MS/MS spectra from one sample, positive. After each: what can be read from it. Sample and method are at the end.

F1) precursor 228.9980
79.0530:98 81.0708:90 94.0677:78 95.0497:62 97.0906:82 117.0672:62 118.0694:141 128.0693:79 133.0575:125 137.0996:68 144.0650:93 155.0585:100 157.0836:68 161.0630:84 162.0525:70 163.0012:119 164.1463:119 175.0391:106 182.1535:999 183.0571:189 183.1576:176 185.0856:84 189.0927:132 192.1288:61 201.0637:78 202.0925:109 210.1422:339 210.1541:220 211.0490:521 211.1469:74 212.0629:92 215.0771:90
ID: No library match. Formula: undetermined. tR 3.7 min.

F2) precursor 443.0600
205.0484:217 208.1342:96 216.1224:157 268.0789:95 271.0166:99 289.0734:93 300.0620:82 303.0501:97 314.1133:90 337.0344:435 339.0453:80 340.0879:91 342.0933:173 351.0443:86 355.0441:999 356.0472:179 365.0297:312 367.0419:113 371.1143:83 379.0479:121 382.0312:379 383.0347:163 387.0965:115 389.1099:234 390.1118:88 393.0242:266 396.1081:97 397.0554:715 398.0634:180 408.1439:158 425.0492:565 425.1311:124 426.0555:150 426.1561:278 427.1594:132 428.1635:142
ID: Best ion formula, uncertain: C19H16NaO11+. tR 3.8 min.
Peaks:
205.0484 C9H10NaO4+
303.0501 C15H11O7+
367.0419 C17H12NaO8+ loss of C2H4O3
397.0554 C18H14NaO9+ loss of CH2O2
398.0634 C18H15NaO9+•
425.0492 C19H14NaO10+ loss of H2O

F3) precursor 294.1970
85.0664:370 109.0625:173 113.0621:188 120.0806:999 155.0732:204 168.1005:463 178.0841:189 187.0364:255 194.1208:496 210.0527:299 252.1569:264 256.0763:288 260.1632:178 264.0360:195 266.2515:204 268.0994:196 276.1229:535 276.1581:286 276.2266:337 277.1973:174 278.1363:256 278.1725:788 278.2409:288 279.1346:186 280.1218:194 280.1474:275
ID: Best ion formula, uncertain: C19H24N3+. tR 3.6 min.

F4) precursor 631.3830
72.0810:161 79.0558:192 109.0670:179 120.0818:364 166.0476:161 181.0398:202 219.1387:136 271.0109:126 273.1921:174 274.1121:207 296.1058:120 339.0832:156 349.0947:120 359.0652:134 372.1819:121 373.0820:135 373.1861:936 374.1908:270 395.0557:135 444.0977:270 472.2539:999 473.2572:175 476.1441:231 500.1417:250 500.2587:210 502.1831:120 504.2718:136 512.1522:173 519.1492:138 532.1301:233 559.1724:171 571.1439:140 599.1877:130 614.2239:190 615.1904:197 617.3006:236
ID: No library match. Formula: undetermined. Fragments with one fitting formula: 120.0818 C8H10N+, 72.0810 C4H10N+. Possible markers: 120.0818 (phenylalanine immonium). tR 3.7 min.

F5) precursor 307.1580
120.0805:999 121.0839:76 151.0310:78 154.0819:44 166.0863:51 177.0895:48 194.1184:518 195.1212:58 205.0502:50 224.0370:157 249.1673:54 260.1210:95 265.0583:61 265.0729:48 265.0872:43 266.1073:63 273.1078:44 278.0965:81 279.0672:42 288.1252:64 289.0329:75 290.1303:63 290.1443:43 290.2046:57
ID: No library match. Formula candidates: C17H24ClN2O+ (40% of fragment height). Fragments with one fitting formula: 120.0805 C8H10N+. Possible markers: 120.0805 (phenylalanine immonium). tR 3.8 min.

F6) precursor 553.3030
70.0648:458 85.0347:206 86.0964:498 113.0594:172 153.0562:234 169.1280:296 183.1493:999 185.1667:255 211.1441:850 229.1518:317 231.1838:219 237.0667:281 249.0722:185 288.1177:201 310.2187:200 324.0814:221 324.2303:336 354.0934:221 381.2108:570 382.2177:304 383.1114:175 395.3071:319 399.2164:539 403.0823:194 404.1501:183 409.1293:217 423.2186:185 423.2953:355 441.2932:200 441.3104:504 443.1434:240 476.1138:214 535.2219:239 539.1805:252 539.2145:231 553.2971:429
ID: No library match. Formula: undetermined. Fragments with one fitting formula: 86.0964 C5H12N+, 70.0648 C4H8N+. Possible markers: 86.0964 (leucine or isoleucine immonium), 70.0648 (proline immonium). tR 3.7 min.

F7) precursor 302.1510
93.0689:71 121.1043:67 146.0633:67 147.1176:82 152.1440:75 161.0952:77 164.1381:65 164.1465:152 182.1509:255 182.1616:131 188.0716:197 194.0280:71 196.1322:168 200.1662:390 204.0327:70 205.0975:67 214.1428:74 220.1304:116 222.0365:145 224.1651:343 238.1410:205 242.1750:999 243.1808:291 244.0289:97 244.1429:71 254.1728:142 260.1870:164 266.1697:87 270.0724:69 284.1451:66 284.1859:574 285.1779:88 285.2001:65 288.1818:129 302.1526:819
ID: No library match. Formula: undetermined. Fragments with one fitting formula: 152.1440 C10H18N+, 147.1176 C11H15+. tR 3.6 min.

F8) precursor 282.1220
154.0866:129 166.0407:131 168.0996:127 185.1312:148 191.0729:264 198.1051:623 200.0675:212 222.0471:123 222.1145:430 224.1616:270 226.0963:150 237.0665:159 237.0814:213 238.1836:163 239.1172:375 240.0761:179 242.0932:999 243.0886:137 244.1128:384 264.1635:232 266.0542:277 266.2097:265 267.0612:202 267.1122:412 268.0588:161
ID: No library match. Formula: undetermined. Losses from the precursor: C3H6 to 240.0761, HNCO to 239.1172. Fragments with one fitting formula: 154.0866 C8H12NO2+. tR 3.8 min.

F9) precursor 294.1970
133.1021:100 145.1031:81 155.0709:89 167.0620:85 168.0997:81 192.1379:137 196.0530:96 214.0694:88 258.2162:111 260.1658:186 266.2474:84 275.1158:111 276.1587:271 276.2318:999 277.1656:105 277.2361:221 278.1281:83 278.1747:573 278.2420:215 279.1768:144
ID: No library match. Formula: undetermined. Fragments with one fitting formula: 133.1021 C10H13+. tR 3.6 min.

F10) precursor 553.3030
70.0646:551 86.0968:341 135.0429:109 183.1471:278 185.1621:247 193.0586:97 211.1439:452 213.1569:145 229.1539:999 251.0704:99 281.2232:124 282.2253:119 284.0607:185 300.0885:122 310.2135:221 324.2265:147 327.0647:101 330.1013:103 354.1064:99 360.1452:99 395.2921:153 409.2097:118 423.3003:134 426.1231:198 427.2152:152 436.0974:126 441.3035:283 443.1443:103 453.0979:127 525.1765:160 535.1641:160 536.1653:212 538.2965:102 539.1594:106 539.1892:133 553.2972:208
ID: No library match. Formula: undetermined. Fragments with one fitting formula: 86.0968 C5H12N+, 70.0646 C4H8N+. Possible markers: 86.0968 (leucine or isoleucine immonium), 70.0646 (proline immonium). tR 3.7 min.

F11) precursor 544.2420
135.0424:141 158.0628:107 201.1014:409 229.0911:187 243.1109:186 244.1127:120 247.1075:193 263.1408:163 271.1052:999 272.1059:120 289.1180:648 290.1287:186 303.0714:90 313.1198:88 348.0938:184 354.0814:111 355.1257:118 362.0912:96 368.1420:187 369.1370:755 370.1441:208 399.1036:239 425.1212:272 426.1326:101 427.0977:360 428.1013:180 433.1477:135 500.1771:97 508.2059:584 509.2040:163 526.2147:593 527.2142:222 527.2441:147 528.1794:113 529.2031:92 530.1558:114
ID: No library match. Formula: undetermined. Losses from the precursor: NH3 to 527.2142, H2O + NH3 to 509.2040. tR 3.7 min.

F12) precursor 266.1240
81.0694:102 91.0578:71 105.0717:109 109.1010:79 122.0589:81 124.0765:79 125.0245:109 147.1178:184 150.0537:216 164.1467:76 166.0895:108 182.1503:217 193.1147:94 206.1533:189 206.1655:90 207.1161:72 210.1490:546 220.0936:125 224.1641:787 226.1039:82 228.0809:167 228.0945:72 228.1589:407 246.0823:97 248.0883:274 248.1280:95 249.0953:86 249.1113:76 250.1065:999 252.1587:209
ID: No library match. Formula: undetermined. Fragments with one fitting formula: 81.0694 C6H9+. tR 3.6 min.

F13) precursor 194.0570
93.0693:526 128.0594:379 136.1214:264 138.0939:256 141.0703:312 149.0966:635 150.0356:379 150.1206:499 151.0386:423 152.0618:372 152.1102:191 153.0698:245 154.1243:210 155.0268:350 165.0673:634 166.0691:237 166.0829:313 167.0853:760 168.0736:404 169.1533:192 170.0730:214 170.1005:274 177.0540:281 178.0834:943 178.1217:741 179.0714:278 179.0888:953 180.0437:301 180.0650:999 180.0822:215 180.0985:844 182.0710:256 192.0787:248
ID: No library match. Formula: undetermined. Fragments with one fitting formula: 141.0703 C11H9+. tR 3.7 min.

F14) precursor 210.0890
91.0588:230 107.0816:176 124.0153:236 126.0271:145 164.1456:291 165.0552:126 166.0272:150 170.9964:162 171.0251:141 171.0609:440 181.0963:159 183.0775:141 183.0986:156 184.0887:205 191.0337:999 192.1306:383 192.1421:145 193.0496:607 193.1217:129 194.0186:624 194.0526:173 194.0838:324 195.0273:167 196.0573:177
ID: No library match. Formula: undetermined. Losses from the precursor: HCN to 183.0775. Fragments with one fitting formula: 107.0816 C3H11N2O2+. tR 3.6 min.

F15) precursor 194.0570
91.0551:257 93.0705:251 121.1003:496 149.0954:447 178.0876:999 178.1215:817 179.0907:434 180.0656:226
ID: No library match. Formula: undetermined. Fragments with one fitting formula: 91.0551 C7H7+. Possible markers: 91.0551 (benzyl or tropylium). tR 3.7 min.

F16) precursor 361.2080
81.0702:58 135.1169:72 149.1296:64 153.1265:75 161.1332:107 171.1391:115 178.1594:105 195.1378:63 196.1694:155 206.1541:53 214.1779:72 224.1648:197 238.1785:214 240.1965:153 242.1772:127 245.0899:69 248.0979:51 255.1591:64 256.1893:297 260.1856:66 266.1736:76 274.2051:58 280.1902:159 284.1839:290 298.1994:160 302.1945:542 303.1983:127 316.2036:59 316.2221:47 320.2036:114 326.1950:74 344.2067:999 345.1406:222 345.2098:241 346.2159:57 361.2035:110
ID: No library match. Formula: undetermined. Fragments with one fitting formula: 161.1332 C12H17+, 135.1169 C10H15+, 81.0702 C6H9+. tR 3.8 min.

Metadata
Organism: Lecanicillium psalliotae
Acquired on: Xevo TQ MS
Study design: Pure cultures of the hyperparasitic fungus Lecanicillium psalliotae were grown on different solid substrates (oats, brown rice, white rice, coffee) to compare their metabolite profiles. Runs include blanks and a pooled QC.
Medium: brown rice
Strain: H35
Study: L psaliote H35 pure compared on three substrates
